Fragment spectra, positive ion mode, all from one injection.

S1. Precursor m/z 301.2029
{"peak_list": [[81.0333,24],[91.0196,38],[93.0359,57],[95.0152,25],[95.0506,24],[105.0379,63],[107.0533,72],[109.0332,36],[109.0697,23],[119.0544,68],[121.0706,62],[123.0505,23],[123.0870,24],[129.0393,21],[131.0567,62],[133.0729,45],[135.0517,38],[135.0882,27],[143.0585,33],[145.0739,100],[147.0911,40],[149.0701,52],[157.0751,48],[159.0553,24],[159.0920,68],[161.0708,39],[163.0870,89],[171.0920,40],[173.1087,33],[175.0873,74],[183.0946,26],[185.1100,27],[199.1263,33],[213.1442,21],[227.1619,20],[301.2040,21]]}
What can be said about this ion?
Small ions: 171.0920 C11H11N2+, 81.0333 C5H5O+. Observed at 7.7 min.

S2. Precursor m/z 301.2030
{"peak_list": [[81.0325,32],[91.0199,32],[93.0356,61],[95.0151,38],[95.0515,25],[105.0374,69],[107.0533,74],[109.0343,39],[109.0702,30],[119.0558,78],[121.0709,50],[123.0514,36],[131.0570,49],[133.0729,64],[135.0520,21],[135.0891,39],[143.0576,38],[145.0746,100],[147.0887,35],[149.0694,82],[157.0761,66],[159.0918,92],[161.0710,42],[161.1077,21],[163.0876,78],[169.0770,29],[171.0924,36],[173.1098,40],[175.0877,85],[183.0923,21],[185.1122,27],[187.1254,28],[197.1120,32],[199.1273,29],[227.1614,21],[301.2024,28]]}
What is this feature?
Small ions: 161.1077 C10H13N2+, 157.0761 C10H9N2+. Observed at 7.8 min.

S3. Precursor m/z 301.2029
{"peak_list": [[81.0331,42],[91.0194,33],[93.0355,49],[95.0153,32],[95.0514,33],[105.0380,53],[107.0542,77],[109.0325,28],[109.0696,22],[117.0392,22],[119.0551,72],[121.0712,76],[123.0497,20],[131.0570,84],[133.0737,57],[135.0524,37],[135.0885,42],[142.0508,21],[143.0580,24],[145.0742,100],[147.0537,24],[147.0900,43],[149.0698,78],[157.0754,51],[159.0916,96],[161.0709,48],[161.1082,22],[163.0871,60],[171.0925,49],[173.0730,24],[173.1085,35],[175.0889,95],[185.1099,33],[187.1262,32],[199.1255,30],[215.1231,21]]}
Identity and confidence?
Small ions: 81.0331 C5H5O+. Observed at 7.8 min.

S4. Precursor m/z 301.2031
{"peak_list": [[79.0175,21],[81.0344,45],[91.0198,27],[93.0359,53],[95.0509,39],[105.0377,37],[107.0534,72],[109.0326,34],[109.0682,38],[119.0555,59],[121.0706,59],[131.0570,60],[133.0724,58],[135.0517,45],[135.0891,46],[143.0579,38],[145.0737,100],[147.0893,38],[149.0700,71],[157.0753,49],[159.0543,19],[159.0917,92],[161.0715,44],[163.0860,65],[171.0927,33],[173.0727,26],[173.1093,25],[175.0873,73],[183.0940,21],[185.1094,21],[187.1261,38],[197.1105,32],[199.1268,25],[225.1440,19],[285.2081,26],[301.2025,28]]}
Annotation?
Small ions: 79.0175 C5H3O+. Observed at 7.9 min.

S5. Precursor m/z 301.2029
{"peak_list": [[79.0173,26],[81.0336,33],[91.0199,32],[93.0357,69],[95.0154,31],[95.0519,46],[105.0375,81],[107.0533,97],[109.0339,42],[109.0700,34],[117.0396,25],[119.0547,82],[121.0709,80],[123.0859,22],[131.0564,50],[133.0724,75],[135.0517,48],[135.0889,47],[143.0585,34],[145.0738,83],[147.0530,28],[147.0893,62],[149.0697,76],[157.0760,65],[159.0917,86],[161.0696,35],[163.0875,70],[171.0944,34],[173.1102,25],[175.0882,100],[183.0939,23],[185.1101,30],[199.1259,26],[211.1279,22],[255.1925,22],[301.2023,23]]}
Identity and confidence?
Small ions: 157.0760 C10H9N2+, 81.0336 C5H5O+, 79.0173 C5H3O+. Observed at 7.9 min.

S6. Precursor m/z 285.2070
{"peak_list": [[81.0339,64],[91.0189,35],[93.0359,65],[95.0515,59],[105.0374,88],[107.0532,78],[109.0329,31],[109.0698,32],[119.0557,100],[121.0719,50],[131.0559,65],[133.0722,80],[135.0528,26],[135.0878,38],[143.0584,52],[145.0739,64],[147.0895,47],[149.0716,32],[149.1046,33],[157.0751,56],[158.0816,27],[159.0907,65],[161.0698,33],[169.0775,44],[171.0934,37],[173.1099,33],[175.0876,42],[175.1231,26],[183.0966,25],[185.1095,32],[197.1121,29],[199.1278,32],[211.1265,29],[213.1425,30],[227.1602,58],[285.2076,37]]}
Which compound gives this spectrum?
Small ions: 81.0339 C5H5O+. Observed at 7.9 min.

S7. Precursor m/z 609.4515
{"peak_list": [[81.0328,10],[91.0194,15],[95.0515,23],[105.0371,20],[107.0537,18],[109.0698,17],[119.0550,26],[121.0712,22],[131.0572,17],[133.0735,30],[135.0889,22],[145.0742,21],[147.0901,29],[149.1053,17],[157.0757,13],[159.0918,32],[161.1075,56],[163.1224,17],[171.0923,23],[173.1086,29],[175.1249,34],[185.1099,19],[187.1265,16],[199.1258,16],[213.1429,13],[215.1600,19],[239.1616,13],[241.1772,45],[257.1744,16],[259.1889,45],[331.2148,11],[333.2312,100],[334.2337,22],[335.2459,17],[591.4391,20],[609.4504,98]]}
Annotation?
Losses from the precursor: H2O to 591.4391. Small ions: 163.1224 C10H15N2+, 161.1075 C10H13N2+, 157.0757 C10H9N2+. Observed at 8.0 min.

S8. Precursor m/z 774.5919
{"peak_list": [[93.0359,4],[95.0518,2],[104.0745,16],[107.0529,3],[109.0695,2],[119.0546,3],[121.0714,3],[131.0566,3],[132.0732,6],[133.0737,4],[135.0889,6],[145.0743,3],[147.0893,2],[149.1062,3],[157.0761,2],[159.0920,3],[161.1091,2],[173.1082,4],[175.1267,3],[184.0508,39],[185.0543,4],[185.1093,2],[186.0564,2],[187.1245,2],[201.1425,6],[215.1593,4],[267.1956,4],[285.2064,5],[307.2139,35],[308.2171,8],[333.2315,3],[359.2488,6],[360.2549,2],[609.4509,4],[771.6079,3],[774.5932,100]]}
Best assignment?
Small ions: 157.0761 C10H9N2+. Observed at 8.0 min.

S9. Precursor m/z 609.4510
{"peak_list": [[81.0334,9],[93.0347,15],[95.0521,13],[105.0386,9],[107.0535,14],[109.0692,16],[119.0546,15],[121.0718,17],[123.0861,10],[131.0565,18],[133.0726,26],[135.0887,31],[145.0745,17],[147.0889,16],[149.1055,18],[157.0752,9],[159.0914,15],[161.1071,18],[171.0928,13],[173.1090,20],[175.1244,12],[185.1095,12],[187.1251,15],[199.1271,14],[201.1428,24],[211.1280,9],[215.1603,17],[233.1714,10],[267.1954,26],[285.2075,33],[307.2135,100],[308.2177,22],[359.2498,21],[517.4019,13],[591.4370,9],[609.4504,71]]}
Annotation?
Small ions: 161.1071 C10H13N2+, 81.0334 C5H5O+. Observed at 8.0 min.

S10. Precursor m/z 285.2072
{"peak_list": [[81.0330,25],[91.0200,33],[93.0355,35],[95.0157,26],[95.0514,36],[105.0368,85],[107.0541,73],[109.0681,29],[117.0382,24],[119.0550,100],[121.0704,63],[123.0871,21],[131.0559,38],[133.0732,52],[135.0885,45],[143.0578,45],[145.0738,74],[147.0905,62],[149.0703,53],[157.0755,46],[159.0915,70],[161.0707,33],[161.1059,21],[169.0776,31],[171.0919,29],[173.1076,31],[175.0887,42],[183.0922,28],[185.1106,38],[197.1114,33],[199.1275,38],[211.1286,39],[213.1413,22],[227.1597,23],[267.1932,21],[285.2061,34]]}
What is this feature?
Small ions: 171.0919 C11H11N2+, 157.0755 C10H9N2+. Observed at 8.1 min.

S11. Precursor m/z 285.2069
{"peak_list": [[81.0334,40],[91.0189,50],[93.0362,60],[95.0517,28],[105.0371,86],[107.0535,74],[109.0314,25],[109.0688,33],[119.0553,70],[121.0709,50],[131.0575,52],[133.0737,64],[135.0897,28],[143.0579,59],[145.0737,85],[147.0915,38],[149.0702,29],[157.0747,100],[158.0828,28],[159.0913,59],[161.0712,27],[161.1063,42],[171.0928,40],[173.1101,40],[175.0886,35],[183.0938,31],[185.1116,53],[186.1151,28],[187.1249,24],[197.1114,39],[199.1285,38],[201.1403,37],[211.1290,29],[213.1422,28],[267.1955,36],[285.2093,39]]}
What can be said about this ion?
Losses from the precursor: H2O to 267.1955. Small ions: 81.0334 C5H5O+. Observed at 8.1 min.

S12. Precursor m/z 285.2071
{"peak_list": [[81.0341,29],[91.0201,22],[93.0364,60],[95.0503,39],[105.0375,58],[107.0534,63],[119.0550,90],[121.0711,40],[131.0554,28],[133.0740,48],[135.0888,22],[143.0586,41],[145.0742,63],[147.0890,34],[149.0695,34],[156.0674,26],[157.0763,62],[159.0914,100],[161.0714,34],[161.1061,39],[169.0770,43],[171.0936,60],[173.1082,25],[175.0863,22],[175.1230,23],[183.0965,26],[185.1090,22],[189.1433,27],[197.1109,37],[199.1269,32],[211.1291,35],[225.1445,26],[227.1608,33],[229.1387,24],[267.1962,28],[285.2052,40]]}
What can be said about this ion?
Losses from the precursor: H2O to 267.1962. Small ions: 157.0763 C10H9N2+, 81.0341 C5H5O+. Observed at 8.1 min.

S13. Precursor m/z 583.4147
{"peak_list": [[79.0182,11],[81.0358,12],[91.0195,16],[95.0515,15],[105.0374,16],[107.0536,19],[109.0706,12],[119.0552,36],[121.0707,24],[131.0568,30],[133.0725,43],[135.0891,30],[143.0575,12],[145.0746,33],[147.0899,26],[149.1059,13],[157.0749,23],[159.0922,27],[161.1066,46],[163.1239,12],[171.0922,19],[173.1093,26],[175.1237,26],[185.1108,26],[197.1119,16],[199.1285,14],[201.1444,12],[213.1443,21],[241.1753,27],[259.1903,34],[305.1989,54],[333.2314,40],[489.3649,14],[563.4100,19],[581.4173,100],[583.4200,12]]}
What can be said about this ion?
Small ions: 171.0922 C11H11N2+, 79.0182 C5H3O+. Observed at 8.2 min.

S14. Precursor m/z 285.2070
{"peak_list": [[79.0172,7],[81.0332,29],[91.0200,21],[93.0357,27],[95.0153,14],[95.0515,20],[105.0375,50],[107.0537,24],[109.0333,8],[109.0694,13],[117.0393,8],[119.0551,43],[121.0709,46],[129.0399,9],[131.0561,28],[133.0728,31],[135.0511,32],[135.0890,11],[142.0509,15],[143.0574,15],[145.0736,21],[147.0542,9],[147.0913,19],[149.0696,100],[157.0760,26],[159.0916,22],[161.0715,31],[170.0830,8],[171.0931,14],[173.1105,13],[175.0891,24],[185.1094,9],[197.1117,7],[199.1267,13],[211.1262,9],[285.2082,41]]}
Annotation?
Small ions: 157.0760 C10H9N2+, 81.0332 C5H5O+. Observed at 8.3 min.

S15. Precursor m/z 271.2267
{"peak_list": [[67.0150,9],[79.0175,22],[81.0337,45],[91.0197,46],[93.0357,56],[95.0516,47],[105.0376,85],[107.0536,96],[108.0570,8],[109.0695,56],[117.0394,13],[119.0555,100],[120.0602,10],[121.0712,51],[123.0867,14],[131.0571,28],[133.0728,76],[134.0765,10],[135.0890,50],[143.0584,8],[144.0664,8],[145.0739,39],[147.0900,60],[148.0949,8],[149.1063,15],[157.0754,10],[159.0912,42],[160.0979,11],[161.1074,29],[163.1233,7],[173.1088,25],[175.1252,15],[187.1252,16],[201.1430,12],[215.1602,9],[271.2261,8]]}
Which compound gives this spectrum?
Unknown. Observed at 8.3 min.

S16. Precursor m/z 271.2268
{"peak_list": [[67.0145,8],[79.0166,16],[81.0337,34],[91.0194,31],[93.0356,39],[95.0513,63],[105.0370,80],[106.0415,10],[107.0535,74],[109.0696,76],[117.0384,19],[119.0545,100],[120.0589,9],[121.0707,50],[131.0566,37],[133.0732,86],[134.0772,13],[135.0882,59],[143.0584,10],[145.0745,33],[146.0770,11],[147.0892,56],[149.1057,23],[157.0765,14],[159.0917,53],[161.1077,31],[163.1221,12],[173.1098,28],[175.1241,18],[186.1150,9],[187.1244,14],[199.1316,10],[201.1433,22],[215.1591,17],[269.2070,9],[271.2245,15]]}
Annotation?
Unknown. Observed at 8.4 min.

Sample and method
Sample origin: Sarcophyton glaucum
Instrument: maXis
Extract: dichloromethane-methanol (1:1)
Strain: S. glaucum clade D
Material: soft coral crude extract
Latitude and longitude as deposited: 7.70 N, 134.56 E
Method: C18 reverse phase, ESI positive, maXis
Title: Sarcophyton coral samples from Palau
